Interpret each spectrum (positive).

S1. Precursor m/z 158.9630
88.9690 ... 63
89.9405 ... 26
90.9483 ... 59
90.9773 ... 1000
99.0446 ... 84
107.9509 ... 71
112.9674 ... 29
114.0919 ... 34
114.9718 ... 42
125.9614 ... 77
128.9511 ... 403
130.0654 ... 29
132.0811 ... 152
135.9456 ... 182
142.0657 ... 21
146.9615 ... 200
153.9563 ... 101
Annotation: Likely inorganic or metal-containing ion. Observed at 2.0 min.

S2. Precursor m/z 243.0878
77.9198 ... 9
83.0862 ... 7
84.0450 ... 15 [C4H6NO+]
84.0816 ... 12
86.0972 ... 25
97.0652 ... 9
98.0971 ... 9
101.8699 ... 8
105.0703 ... 10 [C8H9+]
132.1015 ... 14
136.8208 ... 7
147.1165 ... 9
172.0869 ... 139 [C10H10N3+ loss of C2HNO2]
174.1021 ... 13
175.0344 ... 24
189.0905 ... 8
197.1291 ... 13
198.0664 ... 30 [C11H8N3O+ loss of CH3NO]
200.0819 ... 35 [C11H10N3O+ loss of HNCO]
216.0770 ... 150 [C11H10N3O2+ loss of HCN]
225.1091 ... 9
243.0879 ... 1000 [precursor]
Annotation: Likely lumichrome, Cc1cc2nc3[nH]c(=O)[nH]c(=O)c3nc2cc1C (C12H10N4O2, [M+H]+). Likely class: Pteridines and derivatives. Observed at 1.2 min.
Chance of each structure for C12H10N4O2 [M+H]+: lumichrome, Cc1cc2nc3[nH]c(=O)[nH]c(=O)c3nc2cc1C, p=0.73 | none of these, p=0.27

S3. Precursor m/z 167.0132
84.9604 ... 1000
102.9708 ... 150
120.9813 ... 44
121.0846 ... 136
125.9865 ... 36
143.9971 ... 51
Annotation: Likely inorganic or metal-containing ion. Observed at 0.9 min.

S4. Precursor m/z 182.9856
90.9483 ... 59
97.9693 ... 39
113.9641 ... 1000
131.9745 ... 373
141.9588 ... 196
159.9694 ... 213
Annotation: Likely inorganic or metal-containing ion. Observed at 1.4 min.

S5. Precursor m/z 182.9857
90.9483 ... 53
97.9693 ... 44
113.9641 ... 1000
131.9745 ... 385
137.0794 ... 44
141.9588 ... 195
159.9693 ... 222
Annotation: Likely inorganic or metal-containing ion. Observed at 0.5 min.

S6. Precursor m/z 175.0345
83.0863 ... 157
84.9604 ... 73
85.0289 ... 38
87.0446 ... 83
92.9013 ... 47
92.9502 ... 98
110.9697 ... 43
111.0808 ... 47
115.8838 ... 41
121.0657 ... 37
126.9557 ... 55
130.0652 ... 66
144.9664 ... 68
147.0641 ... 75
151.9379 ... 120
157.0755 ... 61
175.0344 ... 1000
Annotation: Likely inorganic or metal-containing ion. A better scan would help confirm this. Observed at 1.6 min.

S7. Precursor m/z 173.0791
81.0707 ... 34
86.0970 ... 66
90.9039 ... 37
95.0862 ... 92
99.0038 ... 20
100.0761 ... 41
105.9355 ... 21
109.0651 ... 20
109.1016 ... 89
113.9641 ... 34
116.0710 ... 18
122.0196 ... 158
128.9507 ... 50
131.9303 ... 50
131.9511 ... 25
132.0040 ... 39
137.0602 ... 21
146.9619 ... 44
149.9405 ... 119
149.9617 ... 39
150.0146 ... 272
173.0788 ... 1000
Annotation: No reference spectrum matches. No formula scored well. Low-mass fragments fit 116.0710 C5H10NO2+, 100.0761 C5H10NO+. Observed at 0.6 min.

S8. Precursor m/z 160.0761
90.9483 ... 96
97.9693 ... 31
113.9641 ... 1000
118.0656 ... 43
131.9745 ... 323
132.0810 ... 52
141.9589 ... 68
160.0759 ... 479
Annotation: Best ion formula, uncertain: C10H10NO+. The call may need more than this one scan. Much of the strong signal is not assigned to this ion. Observed at 0.7 min.

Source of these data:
Organism or sample type: Mus musculus
Mass spectrometer: Q Exactive
Study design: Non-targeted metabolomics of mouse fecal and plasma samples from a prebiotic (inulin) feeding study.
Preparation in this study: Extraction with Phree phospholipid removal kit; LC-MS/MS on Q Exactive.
Treatment: inulin prebiotic
Extract: Phree phospholipid removal kit
Material: plasma
Dataset: Plasma and Fecal Samples
Keywords: metabolomics, plasma
MassIVE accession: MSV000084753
